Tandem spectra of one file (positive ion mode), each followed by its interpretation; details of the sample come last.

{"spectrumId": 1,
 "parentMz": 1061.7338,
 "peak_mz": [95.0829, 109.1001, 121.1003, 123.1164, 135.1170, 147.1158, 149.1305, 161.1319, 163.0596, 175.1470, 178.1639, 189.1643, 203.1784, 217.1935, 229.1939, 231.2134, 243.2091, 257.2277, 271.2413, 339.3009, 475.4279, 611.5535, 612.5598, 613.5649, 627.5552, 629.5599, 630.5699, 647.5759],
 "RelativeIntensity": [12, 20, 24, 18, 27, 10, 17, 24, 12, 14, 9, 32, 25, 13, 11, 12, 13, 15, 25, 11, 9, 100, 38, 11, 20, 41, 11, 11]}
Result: Ion C57H105O17+, likely [M+H]+ of C57H104O17; structure open. tR 4.0 min.
Chance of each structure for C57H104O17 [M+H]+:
  6% CC(=CCCC(C)=CCOC1OC(CO)C(O)C(O)C1O)CCC=C(C)CCCC(C)(O)CCCC(C)(O)CCCC(C)(O)CCCC(C)(CCCC(C)(O)CCC1OC1(C)C)OC1OC(CO)C(O)C(O)C1O (in silico)
  5% CC(=CCCC(C)=CCOC1OC(CO)C(O)C(O)C1O)CCC=C(C)CCCC(C)(O)CCCC(C)(O)CCCC(C)(CCCC(C)(O)CCCC(C)(O)CCC1OC1(C)C)OC1OC(CO)C(O)C(O)C1O (in silico)
  89% something else
Peak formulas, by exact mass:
  m/z 647.5759 C38H79O7+
  m/z 627.5552 C38H75O6+
  m/z 475.4279 C35H55+
  m/z 339.3009 C25H39+
  m/z 271.2413 C20H31+
  m/z 243.2091 C18H27+
  m/z 229.1939 C17H25+
  m/z 217.1935 C16H25+
  m/z 203.1784 C15H23+
  m/z 189.1643 C14H21+
  m/z 175.1470 C13H19+
  m/z 163.0596 C6H11O5+
  m/z 161.1319 C12H17+
  m/z 147.1158 C11H15+
  m/z 135.1170 C10H15+
  m/z 123.1164 C9H15+
  m/z 121.1003 C9H13+
  m/z 109.1001 C8H13+

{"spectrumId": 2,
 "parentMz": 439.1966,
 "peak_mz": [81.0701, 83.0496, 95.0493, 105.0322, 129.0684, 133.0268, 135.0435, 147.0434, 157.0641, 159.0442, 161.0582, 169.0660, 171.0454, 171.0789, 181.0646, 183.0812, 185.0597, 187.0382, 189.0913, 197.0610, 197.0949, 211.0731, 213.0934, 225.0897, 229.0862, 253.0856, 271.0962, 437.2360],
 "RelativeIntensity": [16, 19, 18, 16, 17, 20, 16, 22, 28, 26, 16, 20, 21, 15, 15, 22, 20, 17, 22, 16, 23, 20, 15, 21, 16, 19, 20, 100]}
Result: Ion formula probably C22H31O9+. This ion alone may not settle the call. tR 2.7 min.
Peak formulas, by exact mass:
  m/z 229.0862 C14H13O3+
  m/z 225.0897 C15H13O2+
  m/z 211.0731 C14H11O2+
  m/z 197.0949 C14H13O+
  m/z 189.0913 C12H13O2+
  m/z 187.0382 C11H7O3+
  m/z 185.0597 C12H9O2+
  m/z 183.0812 C13H11O+
  m/z 181.0646 C13H9O+
  m/z 171.0789 C12H11O+
  m/z 161.0582 C10H9O2+
  m/z 159.0442 C10H7O2+
  m/z 157.0641 C11H9O+
  m/z 147.0434 C9H7O2+
  m/z 135.0435 C8H7O2+
  m/z 133.0268 C8H5O2+
  m/z 129.0684 C10H9+
  m/z 105.0322 C7H5O+
  m/z 95.0493 C6H7O+
  m/z 83.0496 C5H7O+
  m/z 81.0701 C6H9+

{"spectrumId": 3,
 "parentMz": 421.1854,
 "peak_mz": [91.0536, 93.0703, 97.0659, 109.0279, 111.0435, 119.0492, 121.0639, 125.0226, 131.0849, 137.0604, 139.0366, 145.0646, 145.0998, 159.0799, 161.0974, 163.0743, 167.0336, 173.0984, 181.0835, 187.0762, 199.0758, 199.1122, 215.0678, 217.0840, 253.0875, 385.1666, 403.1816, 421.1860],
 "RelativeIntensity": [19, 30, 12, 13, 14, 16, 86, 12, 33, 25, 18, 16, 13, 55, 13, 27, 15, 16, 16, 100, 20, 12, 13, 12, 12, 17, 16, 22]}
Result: Ion C22H29O8+, likely [M+H]+ of C22H28O8; structure open. tR 4.0 min.
Chance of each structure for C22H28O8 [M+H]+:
  20% CC=CC=CC=CC1=C2C(=O)OC(C)CC(O)CC(O)C3(O)C(=O)CC(O)C(O1)C23
  80% something else
Peak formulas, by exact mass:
  m/z 421.1860 C22H29O8+ precursor
  m/z 217.0840 C13H13O3+
  m/z 215.0678 C13H11O3+
  m/z 199.1122 C14H15O+
  m/z 199.0758 C13H11O2+
  m/z 187.0762 C12H11O2+
  m/z 167.0336 C8H7O4+
  m/z 163.0743 C10H11O2+
  m/z 159.0799 C11H11O+
  m/z 145.0998 C11H13+
  m/z 145.0646 C10H9O+
  m/z 131.0849 C10H11+
  m/z 125.0226 C6H5O3+
  m/z 121.0639 C8H9O+
  m/z 119.0492 C8H7O+
  m/z 111.0435 C6H7O2+
  m/z 109.0279 C6H5O2+
  m/z 93.0703 C7H9+
  m/z 91.0536 C7H7+

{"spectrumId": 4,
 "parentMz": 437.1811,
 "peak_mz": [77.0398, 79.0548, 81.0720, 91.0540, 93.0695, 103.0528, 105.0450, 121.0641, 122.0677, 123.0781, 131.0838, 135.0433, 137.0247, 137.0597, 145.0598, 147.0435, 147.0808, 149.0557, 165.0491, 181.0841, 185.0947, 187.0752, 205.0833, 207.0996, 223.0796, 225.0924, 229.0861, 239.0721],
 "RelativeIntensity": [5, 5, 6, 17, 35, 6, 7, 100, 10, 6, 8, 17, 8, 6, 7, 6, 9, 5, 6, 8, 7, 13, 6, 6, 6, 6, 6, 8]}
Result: Ion formula probably C22H29O9+. This ion alone may not settle the call. tR 3.5 min.
Peak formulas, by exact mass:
  m/z 229.0861 C14H13O3+
  m/z 223.0796 C8H15O7+
  m/z 207.0996 C12H15O3+
  m/z 187.0752 C12H11O2+
  m/z 185.0947 C13H13O+
  m/z 181.0841 C10H13O3+
  m/z 147.0808 C10H11O+
  m/z 147.0435 C9H7O2+
  m/z 135.0433 C8H7O2+
  m/z 131.0838 C10H11+
  m/z 121.0641 C8H9O+
  m/z 103.0528 C8H7+
  m/z 93.0695 C7H9+
  m/z 91.0540 C7H7+
  m/z 79.0548 C6H7+

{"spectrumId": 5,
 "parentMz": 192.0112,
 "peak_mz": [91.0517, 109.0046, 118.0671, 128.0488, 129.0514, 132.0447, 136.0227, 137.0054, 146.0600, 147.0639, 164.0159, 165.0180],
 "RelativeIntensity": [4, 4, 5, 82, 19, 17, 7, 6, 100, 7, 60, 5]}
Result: The ion is C9H6NO2S+. This ion alone may not settle the call. tR 2.5 min.
Peak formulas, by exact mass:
  m/z 164.0159 C8H6NOS+ loss of CO
  m/z 137.0054 C7H5OS+ loss of C2HNO
  m/z 132.0447 C8H6NO+ loss of COS
  m/z 128.0488 C9H6N+ loss of O2S

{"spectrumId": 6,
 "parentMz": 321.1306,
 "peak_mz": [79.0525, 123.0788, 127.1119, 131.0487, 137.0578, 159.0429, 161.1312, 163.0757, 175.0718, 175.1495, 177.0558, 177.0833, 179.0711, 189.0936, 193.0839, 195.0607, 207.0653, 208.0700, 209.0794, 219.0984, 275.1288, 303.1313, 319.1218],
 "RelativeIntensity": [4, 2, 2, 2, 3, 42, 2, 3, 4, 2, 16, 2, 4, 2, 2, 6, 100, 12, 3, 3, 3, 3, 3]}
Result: Likely mycophenolic acid, COc1c(C)c2c(c(O)c1CC=C(C)CCC(=O)O)C(=O)OC2 (C17H20O6, [M+H]+). tR 4.0 min.
Chance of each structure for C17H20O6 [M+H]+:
  81% mycophenolic acid, COc1c(C)c2c(c(O)c1CC=C(C)CCC(=O)O)C(=O)OC2
  19% something else
Peak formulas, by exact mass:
  m/z 207.0653 C11H11O4+ (piece *Cc1c(O)c2c(c(C)c1OC)COC2=O)
  m/z 179.0711 C10H11O3+ loss of C7H10O3
  m/z 159.0429 C10H7O2+ loss of C7H14O4

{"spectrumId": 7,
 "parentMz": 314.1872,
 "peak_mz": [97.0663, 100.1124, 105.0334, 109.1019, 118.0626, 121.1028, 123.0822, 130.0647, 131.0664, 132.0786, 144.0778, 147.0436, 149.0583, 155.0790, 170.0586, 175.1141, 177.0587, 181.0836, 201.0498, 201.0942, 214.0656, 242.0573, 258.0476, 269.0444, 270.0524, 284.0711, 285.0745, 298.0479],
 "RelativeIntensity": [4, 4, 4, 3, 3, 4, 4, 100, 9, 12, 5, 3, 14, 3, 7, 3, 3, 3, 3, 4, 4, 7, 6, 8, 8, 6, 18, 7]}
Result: Ion C18H24N3O2+, likely [M+H]+ of C18H23N3O2; structure open. tR 3.6 min.
Peak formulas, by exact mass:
  m/z 170.0586 C11H8NO+ loss of C7H16N2O
  m/z 149.0583 C9H9O2+ loss of C9H15N3
  m/z 130.0647 C9H8N+ loss of C9H16N2O2
  m/z 105.0334 C7H5O+

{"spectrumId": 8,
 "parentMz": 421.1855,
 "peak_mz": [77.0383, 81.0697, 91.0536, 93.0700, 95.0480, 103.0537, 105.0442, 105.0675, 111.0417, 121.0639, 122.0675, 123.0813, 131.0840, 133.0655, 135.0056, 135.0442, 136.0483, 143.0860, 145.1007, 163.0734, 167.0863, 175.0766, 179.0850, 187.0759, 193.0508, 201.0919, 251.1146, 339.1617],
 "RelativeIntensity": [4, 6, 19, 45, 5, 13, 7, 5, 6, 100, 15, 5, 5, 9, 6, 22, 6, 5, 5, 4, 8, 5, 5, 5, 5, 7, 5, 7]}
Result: Ion formula probably C22H29O8+. tR 3.6 min.
Peak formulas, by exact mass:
  m/z 201.0919 C13H13O2+
  m/z 187.0759 C12H11O2+
  m/z 179.0850 C14H11+
  m/z 167.0863 C13H11+
  m/z 163.0734 C10H11O2+
  m/z 145.1007 C11H13+
  m/z 143.0860 C11H11+
  m/z 135.0442 C8H7O2+
  m/z 133.0655 C9H9O+
  m/z 131.0840 C10H11+
  m/z 123.0813 C8H11O+
  m/z 121.0639 C8H9O+
  m/z 103.0537 C8H7+
  m/z 95.0480 C6H7O+
  m/z 93.0700 C7H9+
  m/z 91.0536 C7H7+
  m/z 81.0697 C6H9+
  m/z 77.0383 C6H5+

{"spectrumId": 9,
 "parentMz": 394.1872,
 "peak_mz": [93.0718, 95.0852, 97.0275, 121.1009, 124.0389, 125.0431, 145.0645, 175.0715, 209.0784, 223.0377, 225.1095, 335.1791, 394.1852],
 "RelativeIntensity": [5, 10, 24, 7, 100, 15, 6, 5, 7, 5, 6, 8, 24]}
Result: Low-mass fragments fit 121.1009 C9H13+, 95.0852 C7H11+. tR 2.5 min.

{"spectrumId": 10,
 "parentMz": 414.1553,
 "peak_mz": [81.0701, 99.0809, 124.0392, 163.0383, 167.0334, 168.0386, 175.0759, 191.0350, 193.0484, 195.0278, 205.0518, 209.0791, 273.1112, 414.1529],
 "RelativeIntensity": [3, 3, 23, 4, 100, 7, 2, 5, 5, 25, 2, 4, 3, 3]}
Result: Ion C22H24NO7+, likely [M+H]+ of C22H23NO7; structure open. tR 3.1 min.
Peak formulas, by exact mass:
  m/z 414.1529 C22H24NO7+ precursor
  m/z 209.0791 C11H13O4+
  m/z 195.0278 C9H7O5+
  m/z 193.0484 C10H9O4+
  m/z 167.0334 C8H7O4+
  m/z 163.0383 C9H7O3+
  m/z 124.0392 C6H6NO2+

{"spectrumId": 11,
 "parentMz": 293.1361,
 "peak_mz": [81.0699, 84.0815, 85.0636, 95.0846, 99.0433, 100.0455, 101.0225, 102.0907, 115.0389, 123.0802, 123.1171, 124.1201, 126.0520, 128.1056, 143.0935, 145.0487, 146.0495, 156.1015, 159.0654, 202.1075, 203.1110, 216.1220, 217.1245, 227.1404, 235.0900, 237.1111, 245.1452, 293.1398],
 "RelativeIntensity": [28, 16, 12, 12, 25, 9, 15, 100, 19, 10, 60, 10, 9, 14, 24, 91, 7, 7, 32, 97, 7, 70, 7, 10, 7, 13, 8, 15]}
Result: Low-mass fragments fit 123.1171 C9H15+, 115.0389 C5H7O3+, 84.0815 C5H10N+, 81.0699 C6H9+. Commonly read as 84.0815 (lysine or pipecolate immonium), though other structures fit. tR 2.7 min.

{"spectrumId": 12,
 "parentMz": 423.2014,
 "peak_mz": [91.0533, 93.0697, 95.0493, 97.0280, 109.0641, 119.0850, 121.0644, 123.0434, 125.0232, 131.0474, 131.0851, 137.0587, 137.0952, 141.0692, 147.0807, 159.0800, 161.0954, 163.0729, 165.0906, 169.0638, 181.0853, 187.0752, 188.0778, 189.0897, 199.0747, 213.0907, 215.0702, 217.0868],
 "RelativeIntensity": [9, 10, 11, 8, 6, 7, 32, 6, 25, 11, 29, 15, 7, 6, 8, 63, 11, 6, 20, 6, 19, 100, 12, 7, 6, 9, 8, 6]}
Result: Ion formula probably C22H31O8+. This ion alone may not settle the call. tR 3.7 min.
Peak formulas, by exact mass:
  m/z 217.0868 C13H13O3+
  m/z 215.0702 C13H11O3+
  m/z 213.0907 C14H13O2+
  m/z 199.0747 C13H11O2+
  m/z 189.0897 C12H13O2+
  m/z 187.0752 C12H11O2+
  m/z 181.0853 C10H13O3+
  m/z 169.0638 C12H9O+
  m/z 165.0906 C10H13O2+
  m/z 161.0954 C11H13O+
  m/z 159.0800 C11H11O+
  m/z 147.0807 C10H11O+
  m/z 141.0692 C11H9+
  m/z 137.0952 C9H13O+
  m/z 131.0851 C10H11+
  m/z 131.0474 C9H7O+
  m/z 125.0232 C6H5O3+
  m/z 121.0644 C8H9O+
  m/z 119.0850 C9H11+
  m/z 109.0641 C7H9O+
  m/z 97.0280 C5H5O2+
  m/z 95.0493 C6H7O+
  m/z 93.0697 C7H9+
  m/z 91.0533 C7H7+

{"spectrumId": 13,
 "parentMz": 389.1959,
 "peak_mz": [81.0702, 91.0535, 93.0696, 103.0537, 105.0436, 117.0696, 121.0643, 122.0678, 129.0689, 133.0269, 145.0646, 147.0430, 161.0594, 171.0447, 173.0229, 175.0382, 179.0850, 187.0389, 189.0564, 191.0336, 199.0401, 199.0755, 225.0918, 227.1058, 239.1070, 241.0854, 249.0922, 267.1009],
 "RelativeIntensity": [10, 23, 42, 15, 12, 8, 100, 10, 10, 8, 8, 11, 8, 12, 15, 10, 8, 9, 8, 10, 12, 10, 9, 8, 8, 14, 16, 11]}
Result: Ion C22H29O6+, likely [M+H]+ of C22H28O6; structure open. tR 4.0 min.
Chance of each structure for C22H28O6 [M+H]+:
  35% CC1CC=CC(=O)CC(O)CC=Cc2c(CCCCO)ccc(O)c2C(=O)O1
  4% CC=CC=CC=CC1=C2C(=O)OC(C)CC(O)CC(O)C3C(=O)CCC(O1)C23 (in silico)
  61% something else
Peak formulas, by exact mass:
  m/z 241.0854 C15H13O3+ loss of C7H16O3
  m/z 239.1070 C16H15O2+ loss of C6H14O4
  m/z 227.1058 C15H15O2+ loss of C7H14O4
  m/z 225.0918 C15H13O2+ loss of C7H16O4
  m/z 199.0755 C13H11O2+ loss of C9H18O4
  m/z 191.0336 C10H7O4+ loss of C12H22O2
  m/z 187.0389 C11H7O3+
  m/z 179.0850 C14H11+
  m/z 175.0382 C10H7O3+
  m/z 171.0447 C11H7O2+
  m/z 161.0594 C10H9O2+
  m/z 147.0430 C9H7O2+
  m/z 145.0646 C10H9O+
  m/z 133.0269 C8H5O2+
  m/z 129.0689 C10H9+
  m/z 121.0643 C8H9O+
  m/z 117.0696 C9H9+
  m/z 103.0537 C8H7+
  m/z 93.0696 C7H9+
  m/z 91.0535 C7H7+
  m/z 81.0702 C6H9+

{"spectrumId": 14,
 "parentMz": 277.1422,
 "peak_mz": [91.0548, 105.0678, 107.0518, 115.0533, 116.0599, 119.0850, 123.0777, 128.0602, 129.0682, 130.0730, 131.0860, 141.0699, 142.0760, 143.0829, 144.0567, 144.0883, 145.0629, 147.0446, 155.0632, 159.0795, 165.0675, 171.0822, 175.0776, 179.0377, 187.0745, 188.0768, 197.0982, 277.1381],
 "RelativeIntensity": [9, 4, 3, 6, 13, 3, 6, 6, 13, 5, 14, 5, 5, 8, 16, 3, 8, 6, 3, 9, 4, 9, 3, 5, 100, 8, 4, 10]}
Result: Ion C16H21O4+, likely [M+H]+ of C16H20O4; structure open. tR 3.6 min.
Peak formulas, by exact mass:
  m/z 187.0745 C12H11O2+ loss of C4H10O2
  m/z 159.0795 C11H11O+ loss of C5H10O3
  m/z 147.0446 C9H7O2+ loss of C7H14O2
  m/z 141.0699 C11H9+ loss of C5H12O4
  m/z 131.0860 C10H11+ loss of C6H10O4
  m/z 129.0682 C10H9+ loss of C6H12O4
  m/z 115.0533 C9H7+ loss of C7H14O4
  m/z 91.0548 C7H7+ loss of C9H14O4

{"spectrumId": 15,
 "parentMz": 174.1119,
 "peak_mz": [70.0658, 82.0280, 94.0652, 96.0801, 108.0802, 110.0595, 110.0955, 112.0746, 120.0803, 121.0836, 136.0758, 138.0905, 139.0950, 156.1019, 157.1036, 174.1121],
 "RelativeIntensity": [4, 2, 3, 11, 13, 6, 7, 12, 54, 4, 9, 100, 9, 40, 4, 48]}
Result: Likely swainsonine, OC1CN2CCCC(O)C2C1O (C8H15NO3, [M+H]+). tR 0.2 min.
Chance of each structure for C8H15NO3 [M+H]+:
  84% swainsonine, OC1CN2CCCC(O)C2C1O
  16% something else
Peak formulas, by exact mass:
  m/z 174.1121 C8H16NO3+ precursor
  m/z 156.1019 C8H14NO2+ loss of H2O
  m/z 138.0905 C8H12NO+ loss of 2 H2O
  m/z 120.0803 C8H10N+ loss of 3 H2O
  m/z 112.0746 C6H10NO+ loss of C2H6O2
  m/z 110.0955 C7H12N+ loss of CH2O2 + H2O
  m/z 110.0595 C6H8NO+ loss of C2H8O2
  m/z 108.0802 C7H10N+ loss of CH6O3
  m/z 96.0801 C6H10N+ loss of C2H6O3
  m/z 70.0658 C4H8N+ pyrrolinium (proline/pyrrolidine immonium)

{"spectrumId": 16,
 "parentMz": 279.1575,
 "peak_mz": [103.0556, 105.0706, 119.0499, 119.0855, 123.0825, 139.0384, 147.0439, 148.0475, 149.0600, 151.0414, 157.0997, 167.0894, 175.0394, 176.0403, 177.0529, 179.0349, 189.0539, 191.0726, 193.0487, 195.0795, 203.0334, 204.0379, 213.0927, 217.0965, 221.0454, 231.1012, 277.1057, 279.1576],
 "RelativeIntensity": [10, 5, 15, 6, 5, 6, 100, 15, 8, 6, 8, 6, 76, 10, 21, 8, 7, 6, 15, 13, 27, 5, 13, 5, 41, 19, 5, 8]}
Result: Low-mass fragments fit 119.0855 C9H11+, 105.0706 C8H9+. tR 3.6 min.

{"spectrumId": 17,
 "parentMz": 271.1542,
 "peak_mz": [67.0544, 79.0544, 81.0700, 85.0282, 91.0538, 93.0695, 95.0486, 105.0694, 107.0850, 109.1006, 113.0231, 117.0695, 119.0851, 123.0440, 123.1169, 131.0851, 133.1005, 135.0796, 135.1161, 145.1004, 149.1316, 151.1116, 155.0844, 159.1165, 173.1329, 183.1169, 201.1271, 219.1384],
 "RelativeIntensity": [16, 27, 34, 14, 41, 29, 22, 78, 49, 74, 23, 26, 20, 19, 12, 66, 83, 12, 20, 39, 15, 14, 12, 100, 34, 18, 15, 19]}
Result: Ion C14H23O5+, likely [M+H]+ of C14H22O5; structure open. tR 3.2 min.
Peak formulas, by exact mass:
  m/z 173.1329 C13H17+ loss of CH6O5
  m/z 159.1165 C12H15+ loss of C2H8O5
  m/z 155.0844 C12H11+ loss of C2H12O5
  m/z 151.1116 C10H15O+ loss of C4H8O4
  m/z 149.1316 C11H17+ loss of C3H6O5
  m/z 145.1004 C11H13+ loss of C3H10O5
  m/z 135.1161 C10H15+ loss of C4H8O5
  m/z 135.0796 C9H11O+ loss of C5H12O4
  m/z 133.1005 C10H13+ loss of C4H10O5
  m/z 131.0851 C10H11+ loss of C4H12O5
  m/z 123.1169 C9H15+ loss of C5H8O5
  m/z 119.0851 C9H11+ loss of C5H12O5
  m/z 117.0695 C9H9+ loss of C5H14O5
  m/z 113.0231 C5H5O3+ loss of C9H18O2
  m/z 109.1006 C8H13+ loss of C6H10O5
  m/z 107.0850 C8H11+ loss of C6H12O5
  m/z 105.0694 C8H9+ loss of C6H14O5
  m/z 95.0486 C6H7O+ loss of C8H16O4
  m/z 93.0695 C7H9+ loss of C7H14O5
  m/z 91.0538 C7H7+ loss of C7H16O5
  m/z 85.0282 C4H5O2+ loss of C10H18O3
  m/z 81.0700 C6H9+ loss of C8H14O5
  m/z 79.0544 C6H7+ loss of C8H16O5
  m/z 67.0544 C5H7+

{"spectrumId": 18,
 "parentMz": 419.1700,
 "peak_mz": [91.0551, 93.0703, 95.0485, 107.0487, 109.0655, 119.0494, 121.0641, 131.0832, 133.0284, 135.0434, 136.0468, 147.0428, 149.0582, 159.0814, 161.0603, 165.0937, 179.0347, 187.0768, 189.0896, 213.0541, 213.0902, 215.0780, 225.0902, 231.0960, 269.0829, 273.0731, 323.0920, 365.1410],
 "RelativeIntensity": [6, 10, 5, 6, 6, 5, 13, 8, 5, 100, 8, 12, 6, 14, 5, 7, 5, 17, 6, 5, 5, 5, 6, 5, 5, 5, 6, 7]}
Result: Ion formula probably C22H27O8+. tR 3.7 min.
Peak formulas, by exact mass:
  m/z 323.0920 C19H15O5+ loss of C3H12O3
  m/z 273.0731 C15H13O5+ loss of C7H14O3
  m/z 225.0902 C15H13O2+ loss of C7H14O6
  m/z 213.0902 C14H13O2+
  m/z 213.0541 C13H9O3+
  m/z 189.0896 C12H13O2+
  m/z 179.0347 C9H7O4+
  m/z 161.0603 C10H9O2+
  m/z 149.0582 C9H9O2+
  m/z 147.0428 C9H7O2+
  m/z 135.0434 C8H7O2+
  m/z 133.0284 C8H5O2+
  m/z 121.0641 C8H9O+
  m/z 119.0494 C8H7O+
  m/z 109.0655 C7H9O+
  m/z 107.0487 C7H7O+
  m/z 95.0485 C6H7O+
  m/z 93.0703 C7H9+
  m/z 91.0551 C7H7+

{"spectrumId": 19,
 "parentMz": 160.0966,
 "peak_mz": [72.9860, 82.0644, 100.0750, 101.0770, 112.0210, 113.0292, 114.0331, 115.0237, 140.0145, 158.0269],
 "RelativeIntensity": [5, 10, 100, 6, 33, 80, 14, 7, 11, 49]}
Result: Ion C7H14NO3+, likely [M+H]+ of C7H13NO3; structure open. Some main peaks are unassigned, so the spectrum may be mixed. tR 0.6 min.

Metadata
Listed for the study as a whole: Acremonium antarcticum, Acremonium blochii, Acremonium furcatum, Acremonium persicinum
Instrument: impact HD
Preparation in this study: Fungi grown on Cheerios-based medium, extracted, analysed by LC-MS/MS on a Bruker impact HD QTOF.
Method: LC-MS/MS, Bruker impact HD
Medium: Cheerios-based medium
Dataset: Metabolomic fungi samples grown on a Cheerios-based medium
